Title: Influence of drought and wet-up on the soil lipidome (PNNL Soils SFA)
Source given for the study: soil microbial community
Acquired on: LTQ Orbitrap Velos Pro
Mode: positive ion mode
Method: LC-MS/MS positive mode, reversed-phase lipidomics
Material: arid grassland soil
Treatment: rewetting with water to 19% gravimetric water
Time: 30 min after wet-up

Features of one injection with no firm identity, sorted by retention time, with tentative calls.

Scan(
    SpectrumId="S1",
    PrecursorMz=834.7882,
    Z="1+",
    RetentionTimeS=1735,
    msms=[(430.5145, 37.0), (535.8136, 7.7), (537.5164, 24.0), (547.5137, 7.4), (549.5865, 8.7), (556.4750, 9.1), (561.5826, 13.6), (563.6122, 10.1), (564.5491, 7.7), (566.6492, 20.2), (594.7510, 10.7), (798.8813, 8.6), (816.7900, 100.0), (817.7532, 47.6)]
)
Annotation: Ion C53H104NO5+, likely [M+H]+ of C53H103NO5; structure open.

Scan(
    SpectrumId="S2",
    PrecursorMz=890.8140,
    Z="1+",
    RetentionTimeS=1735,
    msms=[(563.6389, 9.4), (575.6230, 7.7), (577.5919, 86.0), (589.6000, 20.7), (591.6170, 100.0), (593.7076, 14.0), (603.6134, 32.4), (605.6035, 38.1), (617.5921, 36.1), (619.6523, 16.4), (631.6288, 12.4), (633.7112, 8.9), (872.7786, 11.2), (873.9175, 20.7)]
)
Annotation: Best ion formula, uncertain: C56H108NO6+.

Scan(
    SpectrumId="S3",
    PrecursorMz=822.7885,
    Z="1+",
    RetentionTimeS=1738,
    msms=[(535.5540, 8.9), (540.6065, 5.6), (549.5805, 11.9), (550.5045, 14.6), (551.5639, 8.5), (554.5460, 13.0), (556.5861, 9.7), (566.6505, 7.6), (568.6481, 23.2), (764.8639, 7.6), (790.6364, 8.9), (794.9293, 6.3), (804.7784, 100.0, "C52H102NO4+"), (805.7835, 30.3)]
)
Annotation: Ion C52H104NO5+, likely [M+H]+ of C52H103NO5; structure open. Class: Fatty Acyls. (p = 0.75)

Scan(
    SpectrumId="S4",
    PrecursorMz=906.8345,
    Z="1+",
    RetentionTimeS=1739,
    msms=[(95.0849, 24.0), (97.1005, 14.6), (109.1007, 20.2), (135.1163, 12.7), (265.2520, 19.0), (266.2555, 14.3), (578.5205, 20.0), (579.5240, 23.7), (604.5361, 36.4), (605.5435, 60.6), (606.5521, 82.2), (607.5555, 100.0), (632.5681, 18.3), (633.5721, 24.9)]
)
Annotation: Best ion formula, uncertain: C57H110NO6+. What was isolated is the M+2 isotope of that ion.

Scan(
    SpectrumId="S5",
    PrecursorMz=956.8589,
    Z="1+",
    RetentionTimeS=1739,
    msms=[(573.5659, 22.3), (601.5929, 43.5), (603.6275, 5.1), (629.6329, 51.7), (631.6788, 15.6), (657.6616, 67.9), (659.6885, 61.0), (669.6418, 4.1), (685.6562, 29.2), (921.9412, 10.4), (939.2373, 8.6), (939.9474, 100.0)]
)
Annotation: Best ion formula, uncertain: C61H114NO6+.

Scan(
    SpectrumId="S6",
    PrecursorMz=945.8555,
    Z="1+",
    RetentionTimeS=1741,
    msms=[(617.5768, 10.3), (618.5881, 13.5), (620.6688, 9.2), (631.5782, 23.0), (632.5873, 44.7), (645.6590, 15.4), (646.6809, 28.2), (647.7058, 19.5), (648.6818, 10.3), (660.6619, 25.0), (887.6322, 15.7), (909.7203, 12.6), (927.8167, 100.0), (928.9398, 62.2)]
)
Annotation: Best ion formula, uncertain: C59H113N2O6+. Another ion of the same compound would help confirm this.

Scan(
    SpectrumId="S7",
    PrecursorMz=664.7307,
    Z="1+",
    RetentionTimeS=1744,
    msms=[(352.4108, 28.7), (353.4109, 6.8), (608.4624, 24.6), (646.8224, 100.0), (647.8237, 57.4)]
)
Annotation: Likely inorganic or metal-containing ion. (p = 0.80)

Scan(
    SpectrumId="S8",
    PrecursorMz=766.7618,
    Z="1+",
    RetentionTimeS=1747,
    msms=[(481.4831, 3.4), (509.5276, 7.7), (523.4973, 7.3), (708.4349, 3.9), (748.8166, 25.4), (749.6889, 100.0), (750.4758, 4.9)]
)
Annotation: Best ion formula, uncertain: C49H100NO4+. This scan alone may not settle the call. Much of the strong signal is not assigned to this ion.

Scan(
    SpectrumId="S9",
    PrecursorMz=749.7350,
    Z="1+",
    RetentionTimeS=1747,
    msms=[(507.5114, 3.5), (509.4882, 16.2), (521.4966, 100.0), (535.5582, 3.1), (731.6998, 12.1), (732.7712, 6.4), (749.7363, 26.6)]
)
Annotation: Best ion formula, uncertain: C49H97O4+. This scan alone may not settle the call.

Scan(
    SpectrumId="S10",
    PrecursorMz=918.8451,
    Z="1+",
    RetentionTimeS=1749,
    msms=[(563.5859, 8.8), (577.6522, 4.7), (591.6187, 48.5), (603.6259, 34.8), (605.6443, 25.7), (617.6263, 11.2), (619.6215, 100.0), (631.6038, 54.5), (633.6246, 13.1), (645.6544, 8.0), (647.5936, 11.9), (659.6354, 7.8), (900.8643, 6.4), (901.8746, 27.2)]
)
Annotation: Best ion formula, uncertain: C58H112NO6+.

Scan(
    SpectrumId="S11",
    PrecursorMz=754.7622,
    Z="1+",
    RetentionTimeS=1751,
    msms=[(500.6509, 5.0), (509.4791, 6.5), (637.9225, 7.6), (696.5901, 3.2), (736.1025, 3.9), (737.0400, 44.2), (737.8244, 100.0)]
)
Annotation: Best ion formula, uncertain: C48H100NO4+. This scan alone may not settle the call.

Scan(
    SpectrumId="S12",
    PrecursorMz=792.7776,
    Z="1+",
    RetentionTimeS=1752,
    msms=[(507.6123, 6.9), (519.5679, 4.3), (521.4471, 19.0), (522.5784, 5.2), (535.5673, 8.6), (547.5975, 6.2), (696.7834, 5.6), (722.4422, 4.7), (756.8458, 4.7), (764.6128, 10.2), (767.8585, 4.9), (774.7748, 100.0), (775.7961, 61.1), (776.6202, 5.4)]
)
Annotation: Best ion formula, uncertain: C51H102NO4+.

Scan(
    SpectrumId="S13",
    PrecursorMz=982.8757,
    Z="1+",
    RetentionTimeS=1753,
    msms=[(599.5482, 33.7), (627.5201, 4.6), (655.5851, 4.2, "C40H79O6+"), (659.6443, 4.2, "C48H83+"), (683.6390, 13.9), (685.6511, 36.3), (687.6829, 18.6), (947.8796, 6.6), (965.8766, 100.0, "C63H115NO5+•")]
)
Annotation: Best ion formula, uncertain: C63H116NO6+. This scan alone may not settle the call. (p = 0.79)

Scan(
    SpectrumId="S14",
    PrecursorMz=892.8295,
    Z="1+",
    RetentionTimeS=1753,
    msms=[(535.5496, 7.9), (549.5516, 6.9), (563.6157, 20.3), (565.6254, 23.3, "C39H81O+"), (577.6165, 54.6), (579.6375, 34.6), (591.6426, 60.8, "C41H83O+"), (593.6107, 81.5), (605.6190, 100.0, "C41H81O2+"), (607.6507, 21.3), (619.6674, 56.6), (621.6559, 22.8), (633.6584, 22.6), (875.8802, 19.4)]
)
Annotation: Best ion formula, uncertain: C56H110NO6+. (p = 0.80)

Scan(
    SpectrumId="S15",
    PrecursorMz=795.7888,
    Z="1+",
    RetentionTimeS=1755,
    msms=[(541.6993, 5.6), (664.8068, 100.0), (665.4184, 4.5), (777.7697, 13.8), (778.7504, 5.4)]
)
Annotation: Best ion formula, uncertain: C50H103N2O4+. Another ion of the same compound would help confirm this. Much of the strong signal is not assigned to this ion.

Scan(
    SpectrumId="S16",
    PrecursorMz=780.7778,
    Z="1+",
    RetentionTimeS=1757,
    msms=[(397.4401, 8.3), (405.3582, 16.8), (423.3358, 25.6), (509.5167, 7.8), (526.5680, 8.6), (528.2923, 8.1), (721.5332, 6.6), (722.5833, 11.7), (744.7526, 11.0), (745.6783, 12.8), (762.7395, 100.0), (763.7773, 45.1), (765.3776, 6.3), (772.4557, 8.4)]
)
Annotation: Best ion formula, uncertain: C50H102NO4+.

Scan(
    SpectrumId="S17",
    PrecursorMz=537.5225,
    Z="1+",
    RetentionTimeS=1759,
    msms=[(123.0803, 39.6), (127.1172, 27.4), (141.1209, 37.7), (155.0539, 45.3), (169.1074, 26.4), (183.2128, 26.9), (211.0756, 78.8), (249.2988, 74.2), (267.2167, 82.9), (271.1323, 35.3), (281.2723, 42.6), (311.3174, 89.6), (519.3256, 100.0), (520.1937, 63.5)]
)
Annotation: Small ions: 169.1074 C7H13N4O+, 123.0803 C8H11O+. No confident formula. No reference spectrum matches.

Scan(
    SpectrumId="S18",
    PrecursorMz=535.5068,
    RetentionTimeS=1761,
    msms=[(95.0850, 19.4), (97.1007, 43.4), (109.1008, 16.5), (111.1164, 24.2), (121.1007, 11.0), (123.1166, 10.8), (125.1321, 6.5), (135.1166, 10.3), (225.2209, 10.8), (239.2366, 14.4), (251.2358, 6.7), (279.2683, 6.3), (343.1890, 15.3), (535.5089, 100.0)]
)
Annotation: Tentative formulas, best first: C35H67O3+ (91% of fragment height). If C35H67O3+: main product ions: 279.2683 C19H35O+, 251.2358 C17H31O+, 239.2366 C16H31O+, 225.2209 C15H29O+, 135.1166 C10H15+, 125.1321 C9H17+, 123.1166 C9H15+, 121.1007 C9H13+, 111.1164 C8H15+, 109.1008 C8H13+, 97.1007 C7H13+, 95.0850 C7H11+. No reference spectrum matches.

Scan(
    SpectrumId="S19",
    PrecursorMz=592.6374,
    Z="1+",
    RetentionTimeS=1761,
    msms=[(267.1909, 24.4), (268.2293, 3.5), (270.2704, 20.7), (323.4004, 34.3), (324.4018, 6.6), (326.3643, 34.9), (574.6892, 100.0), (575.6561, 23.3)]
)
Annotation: Best ion formula, uncertain: C40H82NO+. This scan alone may not settle the call.

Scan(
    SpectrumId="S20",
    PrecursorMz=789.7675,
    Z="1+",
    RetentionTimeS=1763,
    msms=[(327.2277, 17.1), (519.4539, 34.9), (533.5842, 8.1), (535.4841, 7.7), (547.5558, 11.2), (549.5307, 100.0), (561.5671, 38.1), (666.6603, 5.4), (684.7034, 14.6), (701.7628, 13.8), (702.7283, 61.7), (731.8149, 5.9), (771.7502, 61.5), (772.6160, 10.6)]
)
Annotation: Best ion formula, uncertain: C52H101O4+. Another ion of the same compound would help confirm this.

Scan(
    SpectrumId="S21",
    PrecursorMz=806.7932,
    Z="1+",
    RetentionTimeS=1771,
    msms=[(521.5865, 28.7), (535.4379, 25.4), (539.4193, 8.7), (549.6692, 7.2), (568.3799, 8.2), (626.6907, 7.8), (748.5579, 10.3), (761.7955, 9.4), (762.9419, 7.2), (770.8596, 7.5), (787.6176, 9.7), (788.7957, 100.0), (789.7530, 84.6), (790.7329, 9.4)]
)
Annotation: Best ion formula, uncertain: C52H104NO4+. This scan alone may not settle the call.

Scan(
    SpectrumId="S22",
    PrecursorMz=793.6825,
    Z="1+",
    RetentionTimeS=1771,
    msms=[(95.0850, 7.2, "C7H11+"), (109.1008, 6.2, "C8H13+"), (121.1005, 4.3, "C9H13+"), (123.1165, 5.3, "C9H15+"), (135.1163, 4.6, "C10H15+"), (149.1321, 7.0, "C11H17+"), (163.1475, 5.1, "C12H19+"), (187.0748, 100.0, "C12H11O2+"), (343.3348, 4.9, "C25H43+"), (357.3512, 4.2, "C26H45+"), (371.3658, 5.9, "C27H47+"), (597.4653, 4.1, "C42H61O2+"), (607.6175, 8.0, "C44H79+"), (793.6834, 92.3, "precursor")]
)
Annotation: Ion C56H89O2+, likely [M+H]+ of C56H88O2; structure open. Class: Prenol lipids. (p = 0.86)

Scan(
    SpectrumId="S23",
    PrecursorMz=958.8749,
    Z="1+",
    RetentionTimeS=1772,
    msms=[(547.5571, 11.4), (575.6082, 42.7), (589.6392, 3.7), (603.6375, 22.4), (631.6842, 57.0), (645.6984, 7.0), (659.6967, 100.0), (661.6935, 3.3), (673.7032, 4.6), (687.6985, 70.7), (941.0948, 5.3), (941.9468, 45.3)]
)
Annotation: Best ion formula, uncertain: C61H116NO6+.

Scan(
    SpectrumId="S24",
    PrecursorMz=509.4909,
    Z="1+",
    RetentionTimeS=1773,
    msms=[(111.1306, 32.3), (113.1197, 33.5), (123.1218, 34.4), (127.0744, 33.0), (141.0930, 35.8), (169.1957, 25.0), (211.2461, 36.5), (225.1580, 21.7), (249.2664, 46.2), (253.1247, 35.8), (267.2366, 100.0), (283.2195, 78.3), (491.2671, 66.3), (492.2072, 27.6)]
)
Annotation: Best ion formula, uncertain: C33H65O3+. This scan alone may not settle the call. Much of the strong signal is not assigned to this ion.

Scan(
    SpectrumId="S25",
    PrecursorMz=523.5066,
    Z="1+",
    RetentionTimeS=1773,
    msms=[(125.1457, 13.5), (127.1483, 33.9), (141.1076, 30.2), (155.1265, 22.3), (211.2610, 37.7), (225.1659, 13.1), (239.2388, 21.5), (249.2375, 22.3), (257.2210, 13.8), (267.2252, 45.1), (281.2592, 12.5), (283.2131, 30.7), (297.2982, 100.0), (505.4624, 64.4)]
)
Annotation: Best ion formula, uncertain: C34H67O3+.

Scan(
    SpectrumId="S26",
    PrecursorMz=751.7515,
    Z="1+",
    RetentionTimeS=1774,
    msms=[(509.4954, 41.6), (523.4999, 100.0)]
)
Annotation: Best ion formula, uncertain: C49H99O4+. This scan alone may not settle the call. Much of the strong signal is not assigned to this ion.

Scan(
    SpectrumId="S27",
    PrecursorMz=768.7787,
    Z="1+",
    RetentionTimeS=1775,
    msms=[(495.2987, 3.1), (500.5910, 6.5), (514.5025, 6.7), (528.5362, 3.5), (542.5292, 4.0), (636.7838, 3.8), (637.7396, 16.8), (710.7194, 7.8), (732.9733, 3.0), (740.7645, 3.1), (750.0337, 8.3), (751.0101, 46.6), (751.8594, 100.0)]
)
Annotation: Best ion formula, uncertain: C49H102NO4+. Another ion of the same compound would help confirm this.

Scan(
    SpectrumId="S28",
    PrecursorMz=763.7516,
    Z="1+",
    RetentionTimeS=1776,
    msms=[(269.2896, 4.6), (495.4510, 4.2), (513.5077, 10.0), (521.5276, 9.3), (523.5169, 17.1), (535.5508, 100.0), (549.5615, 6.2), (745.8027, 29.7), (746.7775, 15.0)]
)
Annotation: Best ion formula, uncertain: C50H99O4+. Much of the strong signal is not assigned to this ion.

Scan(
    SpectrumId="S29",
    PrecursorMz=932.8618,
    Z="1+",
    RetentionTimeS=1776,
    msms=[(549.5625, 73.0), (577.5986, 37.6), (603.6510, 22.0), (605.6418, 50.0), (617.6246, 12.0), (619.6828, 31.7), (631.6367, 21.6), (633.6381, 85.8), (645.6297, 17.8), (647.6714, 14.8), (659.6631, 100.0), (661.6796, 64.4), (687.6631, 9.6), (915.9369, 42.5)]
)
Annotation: Best ion formula, uncertain: C59H114NO6+.
